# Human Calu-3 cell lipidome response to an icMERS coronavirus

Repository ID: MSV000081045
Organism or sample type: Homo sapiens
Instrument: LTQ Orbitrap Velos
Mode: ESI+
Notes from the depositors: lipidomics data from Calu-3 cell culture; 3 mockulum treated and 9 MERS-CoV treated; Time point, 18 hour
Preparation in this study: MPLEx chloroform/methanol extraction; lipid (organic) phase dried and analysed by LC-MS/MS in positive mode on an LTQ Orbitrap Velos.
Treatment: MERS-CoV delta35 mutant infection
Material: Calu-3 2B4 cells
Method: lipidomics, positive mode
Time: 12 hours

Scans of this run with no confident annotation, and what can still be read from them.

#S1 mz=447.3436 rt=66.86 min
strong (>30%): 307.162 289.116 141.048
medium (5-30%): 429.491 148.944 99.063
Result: Ion formula probably C28H47O4+. A better scan would help confirm this. Some main peaks are unassigned, so the spectrum may be mixed.

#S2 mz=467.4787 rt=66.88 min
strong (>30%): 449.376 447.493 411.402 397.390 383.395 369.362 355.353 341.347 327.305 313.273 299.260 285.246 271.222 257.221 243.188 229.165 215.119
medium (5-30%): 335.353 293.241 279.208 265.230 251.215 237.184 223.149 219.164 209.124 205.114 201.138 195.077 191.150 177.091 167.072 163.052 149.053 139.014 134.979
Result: Ion formula probably C31H63O2+. A better scan would help confirm this. Some main peaks are unassigned, so the spectrum may be mixed.

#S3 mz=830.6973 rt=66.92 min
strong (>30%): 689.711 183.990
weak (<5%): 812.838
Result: Ion formula probably C48H97NO7P+. A better scan would help confirm this.

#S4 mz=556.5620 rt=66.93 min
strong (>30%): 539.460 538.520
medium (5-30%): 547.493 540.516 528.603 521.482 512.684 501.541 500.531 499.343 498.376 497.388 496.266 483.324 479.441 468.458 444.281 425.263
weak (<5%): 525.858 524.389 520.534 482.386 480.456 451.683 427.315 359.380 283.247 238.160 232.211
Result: Ion formula probably C35H74NO3+. A better scan would help confirm this.

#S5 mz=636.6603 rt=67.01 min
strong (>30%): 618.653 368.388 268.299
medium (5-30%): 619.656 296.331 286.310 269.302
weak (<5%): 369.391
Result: [M+H]+ of C42H85NO2; a weak lead is N-[(2S,3R)-3-hydroxyoctadecan-2-yl]tetracosanamide, CCCCCCCCCCCCCCCCCCCCCCCC(=O)NC(C)C(O)CCCCCCCCCCCCCCC or something close to it. Confidence 0.52.
Ranked candidates for C42H85NO2 [M+H]+: N-[(2S,3R)-3-hydroxyoctadecan-2-yl]tetracosanamide, CCCCCCCCCCCCCCCCCCCCCCCC(=O)NC(C)C(O)CCCCCCCCCCCCCCC (52%) | N-(1-hydroxyoctadecan-2-yl)tetracosanamide, CCCCCCCCCCCCCCCCCCCCCCCC(=O)NC(CO)CCCCCCCCCCCCCCCC (5%) | none of these (43%)

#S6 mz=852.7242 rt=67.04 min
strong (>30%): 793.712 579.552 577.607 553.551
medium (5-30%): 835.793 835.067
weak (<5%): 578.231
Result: Ion formula probably C51H98NO8+. A better scan would help confirm this.

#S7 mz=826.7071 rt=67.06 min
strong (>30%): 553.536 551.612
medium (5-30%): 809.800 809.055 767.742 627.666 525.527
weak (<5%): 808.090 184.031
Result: The ion is C49H96NO8+. A better scan would help confirm this.

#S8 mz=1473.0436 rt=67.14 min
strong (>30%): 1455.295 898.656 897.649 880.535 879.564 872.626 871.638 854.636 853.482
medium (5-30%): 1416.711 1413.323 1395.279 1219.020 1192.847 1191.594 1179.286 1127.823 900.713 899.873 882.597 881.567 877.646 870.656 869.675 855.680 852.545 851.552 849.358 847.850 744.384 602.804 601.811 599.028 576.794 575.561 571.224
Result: Ion formula probably C81H152NO17P2+. Some main peaks are unassigned, so the spectrum may be mixed.

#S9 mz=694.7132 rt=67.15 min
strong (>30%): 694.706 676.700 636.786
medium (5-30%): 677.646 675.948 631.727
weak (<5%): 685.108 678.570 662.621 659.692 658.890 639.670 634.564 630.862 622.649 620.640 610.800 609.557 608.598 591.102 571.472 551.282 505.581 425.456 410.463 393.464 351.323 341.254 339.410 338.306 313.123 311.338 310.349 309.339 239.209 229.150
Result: Likely inorganic or metal-containing ion. Confidence 0.65.

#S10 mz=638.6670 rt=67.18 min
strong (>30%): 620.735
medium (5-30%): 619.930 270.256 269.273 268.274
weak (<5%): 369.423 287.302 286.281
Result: Ion formula probably C42H86NO2+. The selected precursor is its M+2 isotope peak.

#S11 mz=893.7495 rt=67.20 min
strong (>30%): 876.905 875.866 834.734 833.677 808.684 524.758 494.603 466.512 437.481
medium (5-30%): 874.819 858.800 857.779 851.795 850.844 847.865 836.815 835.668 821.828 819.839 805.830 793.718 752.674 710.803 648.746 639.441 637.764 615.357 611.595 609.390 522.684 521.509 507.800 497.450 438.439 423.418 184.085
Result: Ion formula probably C53H101N2O8+. This ion alone may not settle the call.

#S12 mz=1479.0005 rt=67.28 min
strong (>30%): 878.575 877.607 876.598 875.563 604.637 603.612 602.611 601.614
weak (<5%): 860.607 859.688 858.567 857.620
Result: Ion formula probably C81H148NaO17P2+. The selected precursor is its M+1 isotope peak.

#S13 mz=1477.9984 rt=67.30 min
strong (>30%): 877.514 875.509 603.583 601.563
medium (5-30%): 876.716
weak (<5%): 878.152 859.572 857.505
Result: Ion formula probably C81H148NaO17P2+. A better scan would help confirm this. Some main peaks are unassigned, so the spectrum may be mixed.

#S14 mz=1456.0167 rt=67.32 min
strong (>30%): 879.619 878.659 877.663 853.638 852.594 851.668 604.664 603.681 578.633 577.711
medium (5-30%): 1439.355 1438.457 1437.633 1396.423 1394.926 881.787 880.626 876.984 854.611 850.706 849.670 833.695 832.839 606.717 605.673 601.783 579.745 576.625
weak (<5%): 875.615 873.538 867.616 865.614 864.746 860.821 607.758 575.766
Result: Ion formula probably C81H149O17P2+. This ion alone may not settle the call. Some main peaks are unassigned, so the spectrum may be mixed.

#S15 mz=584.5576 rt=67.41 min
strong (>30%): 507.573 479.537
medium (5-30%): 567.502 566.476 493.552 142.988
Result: Ion formula probably C36H74NO4+. A better scan would help confirm this. Confidence 0.75.

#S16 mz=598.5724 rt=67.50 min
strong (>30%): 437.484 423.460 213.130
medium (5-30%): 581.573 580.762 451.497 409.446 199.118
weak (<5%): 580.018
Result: Ion formula probably C37H76NO4+.
